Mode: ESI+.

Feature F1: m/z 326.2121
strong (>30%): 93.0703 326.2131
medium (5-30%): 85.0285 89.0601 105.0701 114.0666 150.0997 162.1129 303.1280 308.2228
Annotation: By mass alone: 162.1129 C7H16NO3+, 114.0666 C4H8N3O+, 105.0701 C8H9+, 93.0703 C7H9+, 89.0601 C4H9O2+, 85.0285 C4H5O2+. No formula scored well. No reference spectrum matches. CE 25.

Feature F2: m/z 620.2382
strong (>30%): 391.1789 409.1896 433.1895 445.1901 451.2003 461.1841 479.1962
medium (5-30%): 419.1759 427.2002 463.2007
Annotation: No formula scored well. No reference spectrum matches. CE 40.

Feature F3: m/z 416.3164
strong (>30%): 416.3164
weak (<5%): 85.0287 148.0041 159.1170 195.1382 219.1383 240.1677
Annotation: Best ion formula, uncertain: C26H42NO3+. A better scan would help confirm this. Estimated probability 0.83. CE 30.
Assigned peaks: 85.0287 = C4H5O2+; 159.1170 = C12H15+; 195.1382 = C12H19O2+; 219.1383 = C14H19O2+; 416.3164 = C26H42NO3+ precursor

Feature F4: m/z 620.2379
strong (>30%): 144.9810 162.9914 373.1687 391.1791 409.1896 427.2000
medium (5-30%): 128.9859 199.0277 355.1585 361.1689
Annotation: No formula scored well. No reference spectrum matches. CE 60.

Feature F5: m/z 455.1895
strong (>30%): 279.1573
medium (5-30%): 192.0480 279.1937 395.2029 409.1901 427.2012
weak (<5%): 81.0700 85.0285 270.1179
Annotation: Likely formula C20H32O10 ([M+Na]+, ion C20H32NaO10+). Estimated probability 0.77. CE 40.
Assigned peaks: 81.0700 = C6H9+; 85.0285 = C4H5O2+; 279.1573 = C14H24NaO4+; 279.1937 = C15H28NaO3+

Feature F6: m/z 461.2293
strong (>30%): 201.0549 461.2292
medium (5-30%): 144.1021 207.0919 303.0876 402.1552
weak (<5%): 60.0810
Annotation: By mass alone: 144.1021 C7H14NO2+. Formula candidates: C24H33N2O7+ (90% of fragment height). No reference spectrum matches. CE 25.

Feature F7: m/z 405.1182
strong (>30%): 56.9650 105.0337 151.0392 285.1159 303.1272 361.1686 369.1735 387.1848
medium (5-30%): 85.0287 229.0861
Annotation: The ion is C20H21O9+. A better scan would help confirm this. Much of the strong signal is not assigned to this ion. CE 50.

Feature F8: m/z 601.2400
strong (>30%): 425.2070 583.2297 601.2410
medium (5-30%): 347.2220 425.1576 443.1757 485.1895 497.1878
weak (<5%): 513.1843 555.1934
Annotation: [M+H]+ of C30H36N2O11; a weak lead is CCOC(=O)C(CCc1ccccc1)NC1CCc2ccccc2N(CC(=O)OC2OC(C(=O)O)C(O)C(O)C2O)C1=O or something close to it. A better scan would help confirm this. Estimated probability 0.50. CE 15.
Ranked candidates for C30H36N2O11 [M+H]+: CCOC(=O)C(CCc1ccccc1)NC1CCc2ccccc2N(CC(=O)OC2OC(C(=O)O)C(O)C(O)C2O)C1=O, p=0.50; CCOC(=O)C(CCc1ccccc1)NC1CCc2ccccc2N(CC(=O)OC2OC(O)C(O)C(O)C2C(=O)O)C1=O, p=0.04; not listed, p=0.46
Assigned peaks: 347.2220 = C21H31O4+; 425.2070 = C24H29N2O5+; 485.1895 = C22H31NO11+•; 583.2297 = C30H35N2O10+; 601.2410 = C30H37N2O11+ precursor

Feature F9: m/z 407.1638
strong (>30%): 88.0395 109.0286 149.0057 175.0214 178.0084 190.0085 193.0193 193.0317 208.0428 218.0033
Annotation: Likely formula C20H26N2O5S ([M+H]+, ion C20H27N2O5S+). Estimated probability 0.79. CE 60.
Assigned peaks: 88.0395 = C3H6NO2+; 109.0286 = C6H5O2+; 149.0057 = C8H5OS+; 175.0214 = C10H7OS+; 178.0084 = C9H6O2S+•; 190.0085 = C10H6O2S+•; 193.0193 = C9H7NO2S+•; 193.0317 = C10H9O2S+; 208.0428 = C10H10NO2S+; 218.0033 = C11H6O3S+•

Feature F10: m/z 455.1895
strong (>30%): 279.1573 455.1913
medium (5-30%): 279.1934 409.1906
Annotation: Likely formula C20H32O10 ([M+Na]+, ion C20H32NaO10+). A better scan would help confirm this. Estimated probability 0.72. CE 20.
Assigned peaks: 279.1573 = C14H24NaO4+; 279.1934 = C15H28NaO3+; 455.1913 = C20H32NaO10+ precursor

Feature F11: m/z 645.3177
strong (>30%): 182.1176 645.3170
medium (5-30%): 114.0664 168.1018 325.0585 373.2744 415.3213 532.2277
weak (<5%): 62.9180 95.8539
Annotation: By mass alone: 114.0664 C4H8N3O+. No formula scored well. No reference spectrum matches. CE 15.

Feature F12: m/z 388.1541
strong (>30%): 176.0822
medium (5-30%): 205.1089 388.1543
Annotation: [M+H]+ of C19H22ClN5O2; a weak lead is O=c1n(CCCN2CC[N+]([O-])(c3cccc(Cl)c3)CC2)nc2ccccn12 or something close to it. Estimated probability 0.50. CE 25.
Ranked candidates for C19H22ClN5O2 [M+H]+: O=c1n(CCCN2CC[N+]([O-])(c3cccc(Cl)c3)CC2)nc2ccccn12, p=0.12; O=c1n(CCC[N+]2([O-])CCN(c3cccc(Cl)c3)CC2)nc2ccccn12, p=0.10; not listed, p=0.78
Assigned peaks: 176.0822 = C9H10N3O+; 205.1089 = C10H13N4O+; 388.1543 = C19H23ClN5O2+ precursor

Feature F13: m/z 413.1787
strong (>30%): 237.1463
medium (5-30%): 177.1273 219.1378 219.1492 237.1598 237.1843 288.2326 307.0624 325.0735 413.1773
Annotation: Best ion formula, uncertain: C18H30NaO9+. Estimated probability 0.60. CE 25.
Assigned peaks: 177.1273 = C12H17O+; 219.1378 = C14H19O2+; 237.1463 = C12H22NaO3+; 237.1843 = C15H25O2+; 413.1773 = C18H30NaO9+ precursor

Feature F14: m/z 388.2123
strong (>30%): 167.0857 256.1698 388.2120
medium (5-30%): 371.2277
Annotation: The ion is C22H30NO5+. A better scan would help confirm this. Estimated probability 0.96. CE 10.
Assigned peaks: 167.0857 = C13H11+; 256.1698 = C17H22NO+; 388.2120 = C22H30NO5+ precursor

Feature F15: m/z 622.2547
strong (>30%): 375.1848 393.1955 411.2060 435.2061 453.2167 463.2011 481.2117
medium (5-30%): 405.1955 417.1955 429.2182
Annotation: Formula candidates: C27H46NO11P2+ (100% of fragment height). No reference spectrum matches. CE 40.

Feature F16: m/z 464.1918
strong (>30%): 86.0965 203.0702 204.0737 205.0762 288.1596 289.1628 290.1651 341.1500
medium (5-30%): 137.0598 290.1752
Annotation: Best ion formula, uncertain: C23H30NO9+. CE 40.

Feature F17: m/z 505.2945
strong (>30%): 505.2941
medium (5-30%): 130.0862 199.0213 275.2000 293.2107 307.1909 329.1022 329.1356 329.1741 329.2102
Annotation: By mass alone: 130.0862 C6H12NO2+. No formula scored well. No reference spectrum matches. CE 25.

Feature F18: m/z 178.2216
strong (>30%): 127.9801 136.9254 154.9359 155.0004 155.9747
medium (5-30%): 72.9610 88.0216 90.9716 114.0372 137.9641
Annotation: No formula scored well. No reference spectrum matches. CE 20.

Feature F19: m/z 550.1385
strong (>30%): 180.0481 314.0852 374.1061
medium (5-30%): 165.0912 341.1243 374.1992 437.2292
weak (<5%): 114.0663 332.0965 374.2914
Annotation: Best ion formula, uncertain: C25H28NO11S+. Estimated probability 0.59. CE 15.
Assigned peaks: 165.0912 = C10H13O2+; 180.0481 = C9H10NOS+; 314.0852 = C17H16NO3S+; 332.0965 = C17H18NO4S+; 341.1243 = C16H21O8+; 374.1061 = C19H20NO5S+

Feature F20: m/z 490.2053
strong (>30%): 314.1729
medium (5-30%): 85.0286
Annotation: Best ion formula, uncertain: C23H33NNaO9+. Estimated probability 0.86. CE 40.
Assigned peaks: 85.0286 = C4H5O2+; 314.1729 = C17H25NNaO3+

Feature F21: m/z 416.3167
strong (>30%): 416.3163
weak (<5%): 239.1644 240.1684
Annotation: The ion is C26H42NO3+. A better scan would help confirm this. CE 10.

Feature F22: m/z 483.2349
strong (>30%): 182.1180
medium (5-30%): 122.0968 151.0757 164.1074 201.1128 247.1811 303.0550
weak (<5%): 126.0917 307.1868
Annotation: By mass alone: 164.1074 C10H14NO+, 151.0757 C9H11O2+, 122.0968 C8H12N+. No formula scored well. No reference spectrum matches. CE 40.

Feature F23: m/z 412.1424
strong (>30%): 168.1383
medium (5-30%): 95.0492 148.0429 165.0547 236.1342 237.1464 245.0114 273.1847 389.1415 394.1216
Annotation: By mass alone: 168.1383 C10H18NO+, 95.0492 C6H7O+. Formula candidates: C19H26NO7S+ (64% of fragment height). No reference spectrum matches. CE 25.

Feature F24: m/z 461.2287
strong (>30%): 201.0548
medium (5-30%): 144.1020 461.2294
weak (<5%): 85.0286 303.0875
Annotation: Formula candidates: C24H33N2O7+ (87% of fragment height). If C24H33N2O7+: peaks explained: 303.0875 C16H15O6+, 201.0548 C12H9O3+, 144.1020 C7H14NO2+, 85.0286 C4H5O2+. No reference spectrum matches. CE 30.

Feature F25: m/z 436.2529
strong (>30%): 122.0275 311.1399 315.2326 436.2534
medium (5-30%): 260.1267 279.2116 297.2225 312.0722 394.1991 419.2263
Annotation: Neutral losses: NH3 to 419.2263. No formula scored well. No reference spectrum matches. CE 25.

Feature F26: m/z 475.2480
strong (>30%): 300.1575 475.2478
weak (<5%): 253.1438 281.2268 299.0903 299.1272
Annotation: Likely formula C22H38N2O7S ([M+H]+, ion C22H39N2O7S+). A better scan would help confirm this. Estimated probability 0.74. CE 15.
Ranked candidates for C22H38N2O7S [M+H]+: CCCCCC=CC(CC(=O)OC(CC(=O)[O-])C[N+](C)(C)C)SCC(NC(C)=O)C(=O)O (in silico), p=0.08; CCCCCC=CC(CC(=O)OC(CCC(=O)[O-])[N+](C)(C)C)SCC(NC(C)=O)C(=O)O (in silico), p=0.04; not listed, p=0.88
Assigned peaks: 253.1438 = C14H21O4+; 281.2268 = C21H29+; 299.0903 = C9H19N2O7S+; 299.1272 = C10H23N2O6S+; 300.1575 = C15H24O6+•; 475.2478 = C22H39N2O7S+ precursor

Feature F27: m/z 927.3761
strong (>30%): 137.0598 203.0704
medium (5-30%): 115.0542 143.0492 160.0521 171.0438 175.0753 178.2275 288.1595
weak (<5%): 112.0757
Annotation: Likely formula C23H29NO9 ([2M+H]+, ion C46H59N2O18+). Class: Organooxygen compounds. This ion alone may not settle the call. Estimated probability 0.87. CE 60.
Assigned peaks: 112.0757 = C6H10NO+; 115.0542 = C9H7+; 137.0598 = C8H9O2+; 143.0492 = C10H7O+; 171.0438 = C11H7O2+; 175.0753 = C11H11O2+; 203.0704 = C12H11O3+; 288.1595 = C17H22NO3+

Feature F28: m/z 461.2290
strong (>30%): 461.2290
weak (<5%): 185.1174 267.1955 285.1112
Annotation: Best ion formula, uncertain: C24H33N2O7+. Estimated probability 0.61. CE 10.
Assigned peaks: 185.1174 = C10H17O3+; 267.1955 = C16H27O3+; 461.2290 = C24H33N2O7+ precursor

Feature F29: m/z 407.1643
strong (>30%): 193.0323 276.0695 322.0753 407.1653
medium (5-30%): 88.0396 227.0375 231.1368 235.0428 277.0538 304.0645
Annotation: Likely formula C20H26N2O5S ([M+H]+, ion C20H27N2O5S+). Estimated probability 0.82. CE 25.
Assigned peaks: 88.0396 = C3H6NO2+; 193.0323 = C10H9O2S+; 227.0375 = C10H11O4S+; 235.0428 = C12H11O3S+; 276.0695 = C14H14NO3S+; 277.0538 = C14H13O4S+; 304.0645 = C15H14NO4S+; 322.0753 = C15H16NO5S+; 407.1653 = C20H27N2O5S+ precursor

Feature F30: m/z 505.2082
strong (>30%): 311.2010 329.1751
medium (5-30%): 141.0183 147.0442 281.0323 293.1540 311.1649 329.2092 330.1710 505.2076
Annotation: Likely formula C26H32O10 ([M+H]+, ion C26H33O10+). A better scan would help confirm this. Estimated probability 0.73. CE 25.
Assigned peaks: 141.0183 = C6H5O4+; 147.0442 = C9H7O2+; 293.1540 = C20H21O2+; 311.1649 = C20H23O3+; 311.2010 = C21H27O2+; 329.1751 = C20H25O4+; 505.2076 = C26H33O10+ precursor

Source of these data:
Source given for the study: Homo sapiens
Project: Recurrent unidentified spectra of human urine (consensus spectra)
